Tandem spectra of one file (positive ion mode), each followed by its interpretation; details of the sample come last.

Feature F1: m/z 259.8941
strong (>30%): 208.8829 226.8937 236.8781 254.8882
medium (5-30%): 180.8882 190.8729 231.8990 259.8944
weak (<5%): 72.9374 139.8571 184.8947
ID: Reads as inorganic or metal-containing ion. Retention time: 10.3 min.

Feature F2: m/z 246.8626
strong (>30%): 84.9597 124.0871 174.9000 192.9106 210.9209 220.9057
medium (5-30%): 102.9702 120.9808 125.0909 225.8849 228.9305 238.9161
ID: Reads as inorganic or metal-containing ion. Retention time: 10.4 min.

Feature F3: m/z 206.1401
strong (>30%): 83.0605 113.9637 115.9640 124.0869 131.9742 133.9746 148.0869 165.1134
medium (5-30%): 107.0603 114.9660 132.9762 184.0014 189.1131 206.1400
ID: Ion formula C10H16N5+; adduct and structure open. Retention time: 10.2 min.
Peak formulas, by exact mass: 83.0605: C4H7N2+ (loss of C6H9N3); 107.0603: C6H7N2+ (loss of C4H9N3); 124.0869: C6H10N3+ (loss of C4H6N2); 148.0869: C8H10N3+ (loss of C2H6N2); 165.1134: C8H13N4+ (loss of C2H3N); 189.1131: C10H13N4+ (loss of NH3); 206.1400: C10H16N5+ precursor

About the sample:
Acquired on: Q Exactive
Run type: blank
Method: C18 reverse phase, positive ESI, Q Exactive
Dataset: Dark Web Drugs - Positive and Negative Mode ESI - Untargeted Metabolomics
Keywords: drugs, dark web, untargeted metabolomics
